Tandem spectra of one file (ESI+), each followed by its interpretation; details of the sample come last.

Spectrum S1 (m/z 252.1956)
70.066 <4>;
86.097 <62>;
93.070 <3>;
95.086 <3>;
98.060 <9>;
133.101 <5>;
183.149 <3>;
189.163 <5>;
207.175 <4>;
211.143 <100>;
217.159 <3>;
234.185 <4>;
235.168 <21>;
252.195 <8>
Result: Composition C15H26NO2+; not identified further. Some main peaks are unassigned, so the spectrum may be mixed. Observed at 55.1 min.

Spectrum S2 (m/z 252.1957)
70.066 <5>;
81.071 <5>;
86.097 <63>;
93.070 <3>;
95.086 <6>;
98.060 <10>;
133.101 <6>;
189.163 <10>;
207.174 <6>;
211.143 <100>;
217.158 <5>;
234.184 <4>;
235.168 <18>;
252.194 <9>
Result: Composition C15H26NO2+; not identified further. Some main peaks are unassigned, so the spectrum may be mixed. Observed at 54.9 min.

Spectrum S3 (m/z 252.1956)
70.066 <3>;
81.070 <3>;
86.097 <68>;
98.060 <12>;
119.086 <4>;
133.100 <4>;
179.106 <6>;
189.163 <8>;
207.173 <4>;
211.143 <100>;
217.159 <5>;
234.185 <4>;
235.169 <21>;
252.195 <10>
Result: Composition C15H26NO2+; not identified further. Observed at 55.1 min.
Annotated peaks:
  86.097 C5H12N+
  98.060 C5H8NO+
  133.100 C10H13+
  179.106 C11H15O2+
  189.163 C14H21+
  207.173 C14H23O+
  217.159 C15H21O+
  234.185 C15H24NO+
  235.169 C15H23O2+
  252.195 C15H26NO2+ precursor

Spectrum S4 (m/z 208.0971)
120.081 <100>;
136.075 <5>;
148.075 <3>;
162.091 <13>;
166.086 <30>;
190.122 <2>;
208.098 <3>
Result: [M+H]+ of C11H13NO3; best candidate, uncertain: N-acetylphenylalanine, CC(=O)NC(Cc1ccccc1)C(=O)O. Likely class: Carboxylic acids and derivatives. Observed at 54.9 min.
Annotated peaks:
  120.081 C8H10N+
  136.075 C8H10NO+
  162.091 C10H12NO+
  166.086 C9H12NO2+
  208.098 C11H14NO3+ precursor
Possible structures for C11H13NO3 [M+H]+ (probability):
  0.61 N-acetylphenylalanine, CC(=O)NC(Cc1ccccc1)C(=O)O
  0.39 other

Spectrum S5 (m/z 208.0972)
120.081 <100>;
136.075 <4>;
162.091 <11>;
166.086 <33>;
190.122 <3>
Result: [M+H]+ of C11H13NO3; best candidate, uncertain: N-acetylphenylalanine, CC(=O)NC(Cc1ccccc1)C(=O)O. Observed at 55.0 min.
Annotated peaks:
  120.081 C8H10N+
  162.091 C10H12NO+
  166.086 C9H12NO2+
Possible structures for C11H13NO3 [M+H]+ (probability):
  0.61 N-acetylphenylalanine, CC(=O)NC(Cc1ccccc1)C(=O)O
  0.39 other

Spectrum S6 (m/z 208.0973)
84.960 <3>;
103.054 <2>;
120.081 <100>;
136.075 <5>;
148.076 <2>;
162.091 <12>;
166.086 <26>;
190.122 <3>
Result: [M+H]+ of C11H13NO3; best candidate, uncertain: N-acetylphenylalanine, CC(=O)NC(Cc1ccccc1)C(=O)O. Likely class: Carboxylic acids and derivatives. Observed at 54.9 min.
Annotated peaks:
  120.081 C8H10N+
  136.075 C8H10NO+
  162.091 C10H12NO+
  166.086 C9H12NO2+
Possible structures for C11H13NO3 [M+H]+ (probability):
  0.61 N-acetylphenylalanine, CC(=O)NC(Cc1ccccc1)C(=O)O
  0.39 other

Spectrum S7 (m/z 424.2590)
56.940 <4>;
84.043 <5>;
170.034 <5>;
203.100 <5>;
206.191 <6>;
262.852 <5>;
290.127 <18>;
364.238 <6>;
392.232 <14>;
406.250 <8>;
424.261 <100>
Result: Ion formula probably C25H34N3O3+. Observed at 54.9 min.
Annotated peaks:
  206.191 C14H24N+
  364.238 C23H30N3O+
  392.232 C24H30N3O2+
  406.250 C25H32N3O2+
  424.261 C25H34N3O3+ precursor

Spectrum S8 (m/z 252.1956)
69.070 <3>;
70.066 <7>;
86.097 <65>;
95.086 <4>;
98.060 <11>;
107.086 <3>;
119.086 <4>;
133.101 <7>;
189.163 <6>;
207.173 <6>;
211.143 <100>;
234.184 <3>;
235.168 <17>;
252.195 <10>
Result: Composition C15H26NO2+; not identified further. Some main peaks are unassigned, so the spectrum may be mixed. Observed at 55.0 min.

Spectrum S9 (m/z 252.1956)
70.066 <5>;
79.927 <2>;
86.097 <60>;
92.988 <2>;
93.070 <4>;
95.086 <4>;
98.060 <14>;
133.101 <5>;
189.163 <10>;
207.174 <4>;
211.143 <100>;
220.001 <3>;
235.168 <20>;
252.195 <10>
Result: Composition C15H26NO2+; not identified further. Observed at 54.9 min.

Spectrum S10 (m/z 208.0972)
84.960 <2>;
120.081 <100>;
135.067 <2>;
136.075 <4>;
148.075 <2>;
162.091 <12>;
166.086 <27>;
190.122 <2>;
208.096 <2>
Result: [M+H]+ of C11H13NO3; best candidate, uncertain: N-acetylphenylalanine, CC(=O)NC(Cc1ccccc1)C(=O)O. Likely class: Carboxylic acids and derivatives. Observed at 54.8 min.
Annotated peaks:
  120.081 C8H10N+
  162.091 C10H12NO+
  166.086 C9H12NO2+
  208.096 C11H14NO3+ precursor
Possible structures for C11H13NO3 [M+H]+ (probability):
  0.61 N-acetylphenylalanine, CC(=O)NC(Cc1ccccc1)C(=O)O
  0.39 other

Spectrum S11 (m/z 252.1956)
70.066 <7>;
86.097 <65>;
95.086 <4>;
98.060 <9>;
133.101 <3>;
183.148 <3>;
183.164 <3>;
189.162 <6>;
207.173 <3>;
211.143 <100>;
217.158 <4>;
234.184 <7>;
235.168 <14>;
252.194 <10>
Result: Composition C15H26NO2+; not identified further. Some main peaks are unassigned, so the spectrum may be mixed. Observed at 55.0 min.

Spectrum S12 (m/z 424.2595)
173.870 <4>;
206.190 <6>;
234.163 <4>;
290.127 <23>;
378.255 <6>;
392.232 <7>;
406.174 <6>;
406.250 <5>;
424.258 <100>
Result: Ion formula probably C25H34N3O3+. A better scan would help confirm this. Observed at 54.9 min.

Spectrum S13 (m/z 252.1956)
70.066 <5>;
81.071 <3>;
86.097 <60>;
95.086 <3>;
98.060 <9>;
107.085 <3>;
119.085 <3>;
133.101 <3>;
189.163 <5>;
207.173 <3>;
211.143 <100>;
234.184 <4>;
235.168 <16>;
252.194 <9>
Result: Composition C15H26NO2+; not identified further. Some main peaks are unassigned, so the spectrum may be mixed. Observed at 55.0 min.

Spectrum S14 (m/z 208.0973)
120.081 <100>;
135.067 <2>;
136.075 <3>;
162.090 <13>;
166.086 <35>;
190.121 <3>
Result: [M+H]+ of C11H13NO3; best candidate, uncertain: N-acetylphenylalanine, CC(=O)NC(Cc1ccccc1)C(=O)O. Observed at 55.0 min.
Annotated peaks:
  120.081 C8H10N+
  162.090 C10H12NO+
  166.086 C9H12NO2+
Possible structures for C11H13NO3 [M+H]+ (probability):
  0.61 N-acetylphenylalanine, CC(=O)NC(Cc1ccccc1)C(=O)O
  0.39 other

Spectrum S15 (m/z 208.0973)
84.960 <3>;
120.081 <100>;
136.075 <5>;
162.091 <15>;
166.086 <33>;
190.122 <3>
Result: [M+H]+ of C11H13NO3; best candidate, uncertain: N-acetylphenylalanine, CC(=O)NC(Cc1ccccc1)C(=O)O. Likely class: Carboxylic acids and derivatives. Observed at 54.9 min.
Annotated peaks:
  120.081 C8H10N+
  136.075 C8H10NO+
  162.091 C10H12NO+
  166.086 C9H12NO2+
Possible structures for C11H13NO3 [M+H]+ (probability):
  0.61 N-acetylphenylalanine, CC(=O)NC(Cc1ccccc1)C(=O)O
  0.39 other

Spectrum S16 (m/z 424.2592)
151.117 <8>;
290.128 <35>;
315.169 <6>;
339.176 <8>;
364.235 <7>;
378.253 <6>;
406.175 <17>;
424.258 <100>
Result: Ion formula probably C25H34N3O3+. A better scan would help confirm this. Observed at 55.0 min.
Annotated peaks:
  290.128 C20H18O2+•
  315.169 C18H23N2O3+
  364.235 C23H30N3O+
  378.253 C24H32N3O+
  424.258 C25H34N3O3+ precursor

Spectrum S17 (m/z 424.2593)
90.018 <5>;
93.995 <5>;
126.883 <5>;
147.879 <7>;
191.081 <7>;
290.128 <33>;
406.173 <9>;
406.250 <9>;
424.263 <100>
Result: Formula candidates: C25H34N3O3+ 0.59. The first would be C25H33N3O3 as [M+H]+. Assuming C25H34N3O3+: assigned ions: 406.250 C25H32N3O2+, 191.081 C10H11N2O2+, 90.018 C2H4NO3+. Losses from the precursor: H2O to 406.250. Observed at 55.1 min.

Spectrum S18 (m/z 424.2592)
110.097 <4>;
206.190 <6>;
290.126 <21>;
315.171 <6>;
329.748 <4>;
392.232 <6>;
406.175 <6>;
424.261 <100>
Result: Ion formula probably C25H34N3O3+. Observed at 54.9 min.

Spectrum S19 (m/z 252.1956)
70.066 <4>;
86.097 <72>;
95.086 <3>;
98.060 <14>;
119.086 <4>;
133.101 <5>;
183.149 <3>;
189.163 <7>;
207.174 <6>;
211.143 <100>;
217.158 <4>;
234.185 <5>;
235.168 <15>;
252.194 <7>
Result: Composition C15H26NO2+; not identified further. Observed at 55.1 min.
Annotated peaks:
  70.066 C4H8N+
  86.097 C5H12N+
  98.060 C5H8NO+
  119.086 C9H11+
  133.101 C10H13+
  189.163 C14H21+
  207.174 C14H23O+
  217.158 C15H21O+
  234.185 C15H24NO+
  235.168 C15H23O2+
  252.194 C15H26NO2+ precursor

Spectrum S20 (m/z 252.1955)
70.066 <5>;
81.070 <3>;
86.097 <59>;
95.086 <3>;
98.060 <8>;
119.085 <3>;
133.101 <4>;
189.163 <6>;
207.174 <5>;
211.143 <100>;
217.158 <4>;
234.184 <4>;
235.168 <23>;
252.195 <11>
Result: Composition C15H26NO2+; not identified further. Some main peaks are unassigned, so the spectrum may be mixed. Observed at 54.9 min.

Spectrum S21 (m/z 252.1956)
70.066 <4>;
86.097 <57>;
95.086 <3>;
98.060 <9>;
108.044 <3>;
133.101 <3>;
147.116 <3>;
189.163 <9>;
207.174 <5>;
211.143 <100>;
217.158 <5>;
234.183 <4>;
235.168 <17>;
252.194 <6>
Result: Composition C15H26NO2+; not identified further. Some main peaks are unassigned, so the spectrum may be mixed. Observed at 55.0 min.

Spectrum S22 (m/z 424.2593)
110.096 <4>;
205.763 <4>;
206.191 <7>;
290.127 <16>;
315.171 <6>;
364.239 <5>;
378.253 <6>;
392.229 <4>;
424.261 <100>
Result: Ion formula probably C25H34N3O3+. Observed at 55.1 min.
Annotated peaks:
  110.096 C7H12N+
  206.191 C14H24N+
  315.171 C18H23N2O3+
  364.239 C23H30N3O+
  378.253 C24H32N3O+
  424.261 C25H34N3O3+ precursor

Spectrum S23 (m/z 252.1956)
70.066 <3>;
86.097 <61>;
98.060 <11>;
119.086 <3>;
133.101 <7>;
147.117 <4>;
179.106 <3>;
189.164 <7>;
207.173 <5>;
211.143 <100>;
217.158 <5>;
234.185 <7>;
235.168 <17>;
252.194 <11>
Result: Composition C15H26NO2+; not identified further. Observed at 54.9 min.

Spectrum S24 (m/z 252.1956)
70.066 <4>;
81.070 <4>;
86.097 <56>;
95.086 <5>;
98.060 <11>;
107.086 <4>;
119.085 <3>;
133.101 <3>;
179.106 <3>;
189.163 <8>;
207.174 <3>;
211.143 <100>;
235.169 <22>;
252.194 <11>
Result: Composition C15H26NO2+; not identified further. Some main peaks are unassigned, so the spectrum may be mixed. Observed at 54.9 min.

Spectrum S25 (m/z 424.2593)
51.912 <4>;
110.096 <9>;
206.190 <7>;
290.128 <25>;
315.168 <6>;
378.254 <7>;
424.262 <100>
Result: Formula candidates: C25H34N3O3+ 0.89. The first would be C25H33N3O3 as [M+H]+. Assuming C25H34N3O3+: main product ions: 378.254 C24H32N3O+, 315.168 C18H23N2O3+, 206.190 C14H24N+, 110.096 C7H12N+. Losses from the precursor: CH2O2 to 378.254. Observed at 54.8 min.

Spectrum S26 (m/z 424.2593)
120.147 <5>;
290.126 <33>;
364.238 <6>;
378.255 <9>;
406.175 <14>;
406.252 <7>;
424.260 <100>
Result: Ion formula probably C25H34N3O3+. A better scan would help confirm this. Observed at 54.9 min.

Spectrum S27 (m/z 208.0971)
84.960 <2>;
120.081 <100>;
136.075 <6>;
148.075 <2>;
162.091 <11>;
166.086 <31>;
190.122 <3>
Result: [M+H]+ of C11H13NO3; best candidate, uncertain: N-acetylphenylalanine, CC(=O)NC(Cc1ccccc1)C(=O)O. Likely class: Carboxylic acids and derivatives. Observed at 55.0 min.
Annotated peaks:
  120.081 C8H10N+
  136.075 C8H10NO+
  162.091 C10H12NO+
  166.086 C9H12NO2+
Possible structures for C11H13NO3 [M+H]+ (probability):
  0.61 N-acetylphenylalanine, CC(=O)NC(Cc1ccccc1)C(=O)O
  0.39 other

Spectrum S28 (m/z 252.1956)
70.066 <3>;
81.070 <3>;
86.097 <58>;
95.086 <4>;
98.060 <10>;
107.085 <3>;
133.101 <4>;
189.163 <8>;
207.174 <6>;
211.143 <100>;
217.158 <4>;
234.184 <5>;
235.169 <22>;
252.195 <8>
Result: Composition C15H26NO2+; not identified further. Some main peaks are unassigned, so the spectrum may be mixed. Observed at 54.8 min.

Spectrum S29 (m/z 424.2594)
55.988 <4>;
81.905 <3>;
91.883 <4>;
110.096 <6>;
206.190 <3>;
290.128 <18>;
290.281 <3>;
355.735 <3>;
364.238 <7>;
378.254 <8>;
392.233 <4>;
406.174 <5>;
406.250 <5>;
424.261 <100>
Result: Ion formula probably C25H34N3O3+. Observed at 55.1 min.
Annotated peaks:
  110.096 C7H12N+
  206.190 C14H24N+
  290.128 C20H18O2+•
  364.238 C23H30N3O+
  378.254 C24H32N3O+
  392.233 C24H30N3O2+
  406.250 C25H32N3O2+
  424.261 C25H34N3O3+ precursor

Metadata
Source: Streptomyces coelicolor
Mass spectrometer: Diones UltiMate 3000
Preparation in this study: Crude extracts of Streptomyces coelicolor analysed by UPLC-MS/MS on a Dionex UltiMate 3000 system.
Title: Streptomyces data August 2019
MassIVE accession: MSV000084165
